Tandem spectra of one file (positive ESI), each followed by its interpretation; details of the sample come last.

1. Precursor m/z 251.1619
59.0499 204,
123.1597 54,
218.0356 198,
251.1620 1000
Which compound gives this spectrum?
Best ion formula, uncertain: C13H24NaO3+. It comes off at 4.9 min.

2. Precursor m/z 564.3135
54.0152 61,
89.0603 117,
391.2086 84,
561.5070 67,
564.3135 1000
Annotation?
Likely formula C28H47NO9 ([M+Na]+, ion C28H47NNaO9+). Likely class: Organooxygen compounds. Another ion of the same compound would help confirm this. It comes off at 5.0 min.
Peak assignments: m/z 89.0603 C4H9O2+; m/z 391.2086 C20H32NaO6+; m/z 564.3135 precursor

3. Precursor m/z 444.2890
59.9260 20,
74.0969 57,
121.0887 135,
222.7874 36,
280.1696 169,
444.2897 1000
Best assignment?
Fragments with one fitting formula: 74.0969 C4H12N+. Formula candidates: C30H38NO2+ (75% of fragment height). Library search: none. It comes off at 5.1 min.

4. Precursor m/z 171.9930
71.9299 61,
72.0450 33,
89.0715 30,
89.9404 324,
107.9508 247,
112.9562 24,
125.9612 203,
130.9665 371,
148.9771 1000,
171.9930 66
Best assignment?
Likely inorganic or metal-containing ion. It comes off at 5.1 min.

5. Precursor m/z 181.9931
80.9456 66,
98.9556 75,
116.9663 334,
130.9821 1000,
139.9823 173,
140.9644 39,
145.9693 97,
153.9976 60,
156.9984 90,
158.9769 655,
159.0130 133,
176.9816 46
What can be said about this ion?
Likely inorganic or metal-containing ion. It comes off at 5.2 min.

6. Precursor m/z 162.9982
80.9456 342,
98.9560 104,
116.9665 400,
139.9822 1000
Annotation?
Likely inorganic or metal-containing ion. It comes off at 5.2 min.

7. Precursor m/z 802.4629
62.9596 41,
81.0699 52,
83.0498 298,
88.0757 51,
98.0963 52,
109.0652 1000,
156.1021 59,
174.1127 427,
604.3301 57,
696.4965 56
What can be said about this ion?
Tentatively COC1C(OC(C)=O)CC(=O)OC(C)CC=CC(O)C(C)CC(CC=O)C1OC1OC(C)C(OC2CC(C)(O)C(OC(=O)CC(C)C)C(C)O2)C(N(C)C)C1O or a related isomer (C40H67NO15, [M+H]+). Likely class: Carboxylic acids and derivatives. It comes off at 5.2 min.
Ranked candidates for C40H67NO15 [M+H]+: COC1C(OC(C)=O)CC(=O)OC(C)CC=CC(O)C(C)CC(CC=O)C1OC1OC(C)C(OC2CC(C)(O)C(OC(=O)CC(C)C)C(C)O2)C(N(C)C)C1O 0.14; CCC(=O)OC1CC(=O)OC(C)CC=CC=CC(O)C(C)CC(CCO)C(OC2OC(C)C(OC3CC(C)(O)C(OC(C)=O)C(C)O3)C(N(C)C)C2O)C1OC (in silico) 0.11; other 0.75
Peak assignments: m/z 81.0699 C6H9+; m/z 83.0498 C5H7O+; m/z 88.0757 C4H10NO+; m/z 98.0963 C6H12N+; m/z 109.0652 C7H9O+; m/z 156.1021 C8H14NO2+; m/z 174.1127 C8H16NO3+

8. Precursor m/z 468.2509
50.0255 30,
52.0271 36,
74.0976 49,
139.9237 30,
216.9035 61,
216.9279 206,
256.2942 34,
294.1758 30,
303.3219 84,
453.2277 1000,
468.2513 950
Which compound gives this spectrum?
Likely formula C29H35NO3 ([M+Na]+, ion C29H35NNaO3+). Another ion of the same compound would help confirm this. It comes off at 5.3 min.
Peak assignments: m/z 453.2277 C28H32NNaO3+•; m/z 468.2513 precursor

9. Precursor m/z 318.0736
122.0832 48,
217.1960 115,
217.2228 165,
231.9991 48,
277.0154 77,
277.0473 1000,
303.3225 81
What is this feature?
Formula candidates: C12H17NO7P+ (36% of fragment height). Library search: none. It comes off at 5.6 min.

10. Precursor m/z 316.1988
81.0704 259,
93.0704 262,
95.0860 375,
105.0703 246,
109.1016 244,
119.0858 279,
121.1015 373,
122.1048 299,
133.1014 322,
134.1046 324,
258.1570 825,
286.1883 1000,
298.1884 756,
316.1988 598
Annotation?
Neutral losses: H2O to 298.1884, CH2O to 286.1883. Fragments with one fitting formula: 133.1014 C10H13+, 121.1015 C9H13+, 119.0858 C9H11+, 109.1016 C8H13+, 105.0703 C8H9+, 95.0860 C7H11+, 93.0704 C7H9+, 81.0704 C6H9+. No confident formula. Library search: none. It comes off at 5.7 min.

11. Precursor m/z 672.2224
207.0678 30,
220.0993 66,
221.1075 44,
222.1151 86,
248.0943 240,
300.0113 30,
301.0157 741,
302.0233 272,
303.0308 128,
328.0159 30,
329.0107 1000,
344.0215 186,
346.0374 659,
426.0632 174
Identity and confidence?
No confident formula. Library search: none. It comes off at 5.7 min.

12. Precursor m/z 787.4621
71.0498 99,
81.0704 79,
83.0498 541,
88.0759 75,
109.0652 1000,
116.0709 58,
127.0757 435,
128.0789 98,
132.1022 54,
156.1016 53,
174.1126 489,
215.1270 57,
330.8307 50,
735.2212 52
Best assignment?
Likely formula C39H66N2O14 ([M+H]+, ion C39H67N2O14+). It comes off at 5.8 min.
Peak assignments: m/z 71.0498 C4H7O+; m/z 81.0704 C6H9+; m/z 83.0498 C5H7O+; m/z 88.0759 C4H10NO+; m/z 109.0652 C7H9O+; m/z 116.0709 C5H10NO2+; m/z 127.0757 C7H11O2+; m/z 132.1022 C6H14NO2+; m/z 156.1016 C8H14NO2+; m/z 174.1126 C8H16NO3+

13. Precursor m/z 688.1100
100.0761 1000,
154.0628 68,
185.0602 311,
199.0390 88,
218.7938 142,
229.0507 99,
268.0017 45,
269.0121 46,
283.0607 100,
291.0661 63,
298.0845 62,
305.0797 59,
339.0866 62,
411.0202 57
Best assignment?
Fragments with one fitting formula: 100.0761 C5H10NO+. Formula candidates: C31H28Cl2N3O11+ (84% of fragment height). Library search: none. It comes off at 5.9 min.

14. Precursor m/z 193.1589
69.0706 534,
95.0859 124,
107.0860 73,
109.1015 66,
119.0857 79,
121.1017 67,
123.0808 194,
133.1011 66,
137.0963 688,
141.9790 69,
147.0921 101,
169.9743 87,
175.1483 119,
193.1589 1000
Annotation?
[M+H]+ of C13H20O; best candidate, uncertain: Ionone, CC(=O)C=CC1C(C)=CCCC1(C)C. It comes off at 6.0 min.
Ranked candidates for C13H20O [M+H]+: Ionone, CC(=O)C=CC1C(C)=CCCC1(C)C 0.56; Cycloionone, CC1=CC=C2C(C)(C)CCCC2(C)O1 0.06; other 0.38
Peak assignments: m/z 69.0706 C5H9+; m/z 95.0859 C7H11+; m/z 107.0860 C8H11+; m/z 109.1015 C8H13+; m/z 119.0857 C9H11+; m/z 121.1017 C9H13+; m/z 123.0808 C8H11O+; m/z 133.1011 C10H13+; m/z 137.0963 C9H13O+; m/z 175.1483 C13H19+; m/z 193.1589 precursor

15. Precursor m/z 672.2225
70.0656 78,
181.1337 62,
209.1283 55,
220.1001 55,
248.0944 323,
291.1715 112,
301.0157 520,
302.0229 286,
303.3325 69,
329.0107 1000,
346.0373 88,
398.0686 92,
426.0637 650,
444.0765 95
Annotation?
Fragments with one fitting formula: 70.0656 C4H8N+. No confident formula. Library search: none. It comes off at 6.1 min.

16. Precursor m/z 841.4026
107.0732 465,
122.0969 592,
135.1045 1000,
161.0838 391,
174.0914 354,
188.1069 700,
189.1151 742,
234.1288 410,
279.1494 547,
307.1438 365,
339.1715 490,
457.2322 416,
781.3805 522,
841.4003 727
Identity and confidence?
Likely formula C46H56N4O11 ([M+H]+, ion C46H57N4O11+). It comes off at 6.1 min.
Ranked candidates for C46H56N4O11 [M+H]+: CCC(=O)C(O)C1CN(C=O)CCc2c([nH]c3ccccc23)C(C(=O)OC)(c2cc3c(cc2OC)N(C)C2C(O)(C(=O)OC)C(OC(C)=O)C4(CC)C=CCN5CCC32C54)C1 0.14; CCC1(O)CC2CC(C(=O)OC)(c3cc4c(cc3OC)N(C=O)C3C(O)(C(=O)OC)C(OC(C)=O)C5(CC)C=CCN6CCC43C65)c3[nH]c4ccccc4c3CC[N+]([O-])(C2)C1 0.06; CCC1(O)CN2CCc3c([nH]c4ccccc34)C(C(=O)OC)(c3cc4c(cc3OC)N(C)C3C(O)(C(=O)OC)C(OC(C)=O)C5(CC)C=CCN6CCC43C65)CC(C2=O)C1O 0.05; other 0.75
Peak assignments: m/z 107.0732 C7H9N+•; m/z 122.0969 C8H12N+; m/z 135.1045 C9H13N+•; m/z 161.0838 C10H11NO+•; m/z 174.0914 C11H12NO+; m/z 188.1069 C12H14NO+; m/z 189.1151 C12H15NO+•; m/z 234.1288 C17H16N+; m/z 279.1494 C18H19N2O+; m/z 307.1438 C19H19N2O2+; m/z 339.1715 C20H23N2O3+; m/z 457.2322 C22H35NO9+•; m/z 781.3805 C44H53N4O9+; m/z 841.4003 precursor

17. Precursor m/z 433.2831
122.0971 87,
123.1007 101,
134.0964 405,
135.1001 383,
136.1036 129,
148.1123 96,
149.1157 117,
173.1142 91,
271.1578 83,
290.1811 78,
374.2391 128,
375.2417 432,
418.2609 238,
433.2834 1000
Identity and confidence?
Fragments with one fitting formula: 148.1123 C10H14N+, 134.0964 C9H12N+, 122.0971 C8H12N+. No confident formula. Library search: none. It comes off at 6.1 min.

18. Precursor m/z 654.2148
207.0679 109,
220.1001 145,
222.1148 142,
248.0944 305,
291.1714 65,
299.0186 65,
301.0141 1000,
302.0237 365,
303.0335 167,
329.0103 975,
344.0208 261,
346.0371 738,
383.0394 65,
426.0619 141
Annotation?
Formula candidates: C28H36N3O15+ (92% of fragment height). Top candidate: [M+H]+ of C28H35N3O15. If C28H36N3O15+: main product ions: 346.0371 C7H12N3O13+, 329.0103 C7H9N2O13+, 291.1714 C16H23N2O3+. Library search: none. It comes off at 6.3 min.

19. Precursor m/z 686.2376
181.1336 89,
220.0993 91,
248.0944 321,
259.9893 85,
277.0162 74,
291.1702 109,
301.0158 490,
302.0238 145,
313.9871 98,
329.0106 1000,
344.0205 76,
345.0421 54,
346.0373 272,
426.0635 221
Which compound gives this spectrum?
Formula candidates: C33H40N3O11S+ (100% of fragment height). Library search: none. It comes off at 6.3 min.

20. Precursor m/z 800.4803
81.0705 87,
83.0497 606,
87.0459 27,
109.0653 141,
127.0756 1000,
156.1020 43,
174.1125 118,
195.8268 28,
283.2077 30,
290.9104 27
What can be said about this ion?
Tentatively CCCCCC(=O)OC1(C)CC(OC2C(C)OC(OC3C(CC=O)CC(C)C(O)C=CC=CCC(C)OC(=O)CC(O)C3OC)C(O)C2N(C)C)OC(C)C1O or a related isomer (C41H69NO14, [M+H]+). It comes off at 6.3 min.
Ranked candidates for C41H69NO14 [M+H]+: Leucomycin A13, CCCCCC(=O)OC1C(C)OC(OC2C(C)OC(OC3C(CC=O)CC(C)C(O)C=CC=CCC(C)OC(=O)CC(O)C3OC)C(O)C2N(C)C)CC1(C)O 0.19; CCC(=O)OC1CC(=O)OC(C)CC=CC=CC(O)C(C)CC(CC)C(OC2OC(C)C(OC3CC(C)(O)C(OC(=O)CC)C(C)O3)C(N(C)C)C2O)C1OC 0.06; CCCCCC(=O)OC1(C)CC(OC2C(C)OC(OC3C(CC=O)CC(C)C(O)C=CC=CCC(C)OC(=O)CC(O)C3OC)C(O)C2N(C)C)OC(C)C1O 0.03; other 0.72
Peak assignments: m/z 81.0705 C6H9+; m/z 83.0497 C5H7O+; m/z 109.0653 C7H9O+; m/z 127.0756 C7H11O2+; m/z 156.1020 C8H14NO2+; m/z 174.1125 C8H16NO3+

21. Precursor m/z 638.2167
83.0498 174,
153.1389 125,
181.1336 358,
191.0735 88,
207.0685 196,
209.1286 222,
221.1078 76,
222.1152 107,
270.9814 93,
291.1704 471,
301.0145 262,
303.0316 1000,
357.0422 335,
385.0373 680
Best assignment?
Fragments with one fitting formula: 153.1389 C9H17N2+, 83.0498 C5H7O+. No confident formula. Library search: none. It comes off at 6.6 min.

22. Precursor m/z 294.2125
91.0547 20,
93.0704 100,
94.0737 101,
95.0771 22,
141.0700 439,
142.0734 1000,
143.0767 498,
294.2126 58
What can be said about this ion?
Fragments with one fitting formula: 93.0704 C7H9+. No confident formula. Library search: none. It comes off at 6.6 min.

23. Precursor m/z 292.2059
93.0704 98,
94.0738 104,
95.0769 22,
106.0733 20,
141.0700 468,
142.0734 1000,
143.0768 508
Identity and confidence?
Fragments with one fitting formula: 141.0700 C11H9+, 93.0704 C7H9+. No confident formula. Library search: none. It comes off at 6.7 min.

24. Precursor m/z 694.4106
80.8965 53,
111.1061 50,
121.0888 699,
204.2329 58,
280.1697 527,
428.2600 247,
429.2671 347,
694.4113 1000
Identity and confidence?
Formula candidates: C44H56NO6+ (79% of fragment height). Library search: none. It comes off at 6.8 min.

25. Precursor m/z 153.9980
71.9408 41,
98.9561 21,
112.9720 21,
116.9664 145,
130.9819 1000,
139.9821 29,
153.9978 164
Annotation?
Likely inorganic or metal-containing ion. It comes off at 6.9 min.

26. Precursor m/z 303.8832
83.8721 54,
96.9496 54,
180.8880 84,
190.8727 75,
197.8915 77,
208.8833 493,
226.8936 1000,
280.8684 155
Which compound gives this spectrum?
Likely inorganic or metal-containing ion. It comes off at 7.2 min.

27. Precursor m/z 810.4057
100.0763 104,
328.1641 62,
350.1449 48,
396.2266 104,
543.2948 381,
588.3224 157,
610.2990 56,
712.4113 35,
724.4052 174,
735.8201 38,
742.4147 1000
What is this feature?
Neutral losses: C3H2O3 to 724.4052. Fragments with one fitting formula: 100.0763 C5H10NO+. No confident formula. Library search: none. It comes off at 7.6 min.

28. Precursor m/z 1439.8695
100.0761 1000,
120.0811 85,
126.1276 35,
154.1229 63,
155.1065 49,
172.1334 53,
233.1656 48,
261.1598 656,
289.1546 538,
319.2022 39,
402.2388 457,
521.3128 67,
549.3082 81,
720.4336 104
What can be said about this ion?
Fragments with one fitting formula: 172.1334 C9H18NO2+, 154.1229 C9H16NO+, 120.0811 C8H10N+, 100.0761 C5H10NO+. No confident formula. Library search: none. It comes off at 7.6 min.

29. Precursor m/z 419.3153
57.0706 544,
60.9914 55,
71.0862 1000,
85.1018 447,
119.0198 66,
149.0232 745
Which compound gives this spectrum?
Likely formula C26H42O4 ([M+H]+, ion C26H43O4+). Likely class: Benzene and substituted derivatives. It comes off at 7.6 min.
Ranked candidates for C26H42O4 [M+H]+: Diisononyl phthalate, CC(C)CCCCCCOC(=O)c1ccccc1C(=O)OCCCCCCC(C)C 0.30; Bis(3,5,5-trimethylhexyl) phthalate, CC(CCOC(=O)c1ccccc1C(=O)OCCC(C)CC(C)(C)C)CC(C)(C)C 0.05; bis(2,4-dimethylheptyl) benzene-1,2-dicarboxylate, CCCC(C)CC(C)COC(=O)c1ccccc1C(=O)OCC(C)CC(C)CCC 0.03; other 0.62
Peak assignments: m/z 57.0706 C4H9+; m/z 60.9914 CHO3+; m/z 71.0862 C5H11+; m/z 85.1018 C6H13+; m/z 149.0232 C8H5O3+

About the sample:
Mass spectrometer: Q Exactive HF
Preparation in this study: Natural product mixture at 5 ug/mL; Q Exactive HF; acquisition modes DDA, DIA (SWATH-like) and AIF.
Dose: 5 ug/mL
Method: data-dependent acquisition (DDA), Q Exactive HF
Material: mixture of natural product standards
Run type: standard
Study: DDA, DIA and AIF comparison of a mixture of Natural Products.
